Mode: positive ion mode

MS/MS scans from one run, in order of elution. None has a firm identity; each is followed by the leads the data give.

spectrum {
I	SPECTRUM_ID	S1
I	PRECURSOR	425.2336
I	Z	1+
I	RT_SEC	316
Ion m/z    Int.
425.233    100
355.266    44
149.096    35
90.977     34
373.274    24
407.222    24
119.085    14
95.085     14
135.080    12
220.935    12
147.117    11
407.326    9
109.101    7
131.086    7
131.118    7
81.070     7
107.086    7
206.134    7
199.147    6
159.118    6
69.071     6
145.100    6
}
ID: Fragments with one fitting formula: 149.096 C10H13O+, 147.117 C11H15+, 131.118 C6H15N2O+, 131.086 C10H11+, 119.085 C9H11+, 109.101 C8H13+, 107.086 C8H11+, 95.085 C7H11+, 81.070 C6H9+.

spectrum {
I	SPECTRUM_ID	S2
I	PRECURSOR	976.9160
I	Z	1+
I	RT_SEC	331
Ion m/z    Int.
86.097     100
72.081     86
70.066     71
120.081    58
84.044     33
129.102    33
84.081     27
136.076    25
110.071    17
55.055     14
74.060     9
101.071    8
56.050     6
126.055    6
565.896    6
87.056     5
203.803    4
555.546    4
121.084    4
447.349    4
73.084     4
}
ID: Fragments with one fitting formula: 136.076 C8H10NO+, 129.102 C6H13N2O+, 120.081 C8H10N+, 110.071 C5H8N3+, 101.071 C4H9N2O+, 86.097 C5H12N+, 84.081 C5H10N+, 84.044 C4H6NO+, 74.060 C3H8NO+, 72.081 C4H10N+, 70.066 C4H8N+, 56.050 C3H6N+. Often a marker: 136.076 (tyrosine immonium), 120.081 (phenylalanine immonium), 110.071 (histidine immonium); isomers are possible.

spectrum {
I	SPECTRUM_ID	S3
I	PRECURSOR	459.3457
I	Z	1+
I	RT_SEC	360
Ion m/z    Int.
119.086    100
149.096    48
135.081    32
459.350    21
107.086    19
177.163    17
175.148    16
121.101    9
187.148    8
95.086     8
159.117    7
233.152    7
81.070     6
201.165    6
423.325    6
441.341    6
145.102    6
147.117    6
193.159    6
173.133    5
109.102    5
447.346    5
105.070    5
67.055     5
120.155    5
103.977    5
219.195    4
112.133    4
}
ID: Likely 5beta-cholestane-3alpha,7alpha,12alpha,26-tetrol, CC(CO)CCCC(C)C1CCC2C3C(O)CC4CC(O)CCC4(C)C3CC(O)C12C or a close isomer (C27H48O4, [M+Na]+). Class: Steroids and steroid derivatives. Another ion of the same compound would help confirm this. Estimated probability 0.79.
Annotated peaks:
233.152: C13H22NaO2+
219.195: C12H27O3+
193.159: C13H21O+
187.148: C14H19+
177.163: C13H21+
175.148: C13H19+
173.133: C13H17+
159.117: C12H15+
149.096: C10H13O+
147.117: C11H15+
145.102: C11H13+
135.081: C9H11O+
121.101: C9H13+
119.086: C9H11+
109.102: C8H13+
107.086: C8H11+
105.070: C8H9+
95.086: C7H11+
81.070: C6H9+
67.055: C5H7+

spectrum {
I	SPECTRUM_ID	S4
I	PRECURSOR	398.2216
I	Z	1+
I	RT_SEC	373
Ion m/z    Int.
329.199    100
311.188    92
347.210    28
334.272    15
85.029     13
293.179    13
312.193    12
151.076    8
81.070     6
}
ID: Fragments with one fitting formula: 151.076 C9H11O2+, 85.029 C4H5O2+, 81.070 C6H9+.

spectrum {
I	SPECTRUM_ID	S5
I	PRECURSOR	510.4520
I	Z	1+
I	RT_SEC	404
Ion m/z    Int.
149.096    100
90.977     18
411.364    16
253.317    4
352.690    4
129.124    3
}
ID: Tentative formulas, best first: C31H60NO4+ (score 0.64, explains 58%). If right, neutral C31H59NO4, [M+H]+. Under C31H60NO4+: assigned ions: 411.364 C29H47O+, 149.096 C10H13O+.

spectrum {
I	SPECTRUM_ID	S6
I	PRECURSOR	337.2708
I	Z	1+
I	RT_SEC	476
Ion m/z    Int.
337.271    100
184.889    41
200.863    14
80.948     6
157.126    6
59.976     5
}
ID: Composition C19H38NaO3+; not identified further. Another ion of the same compound would help confirm this.
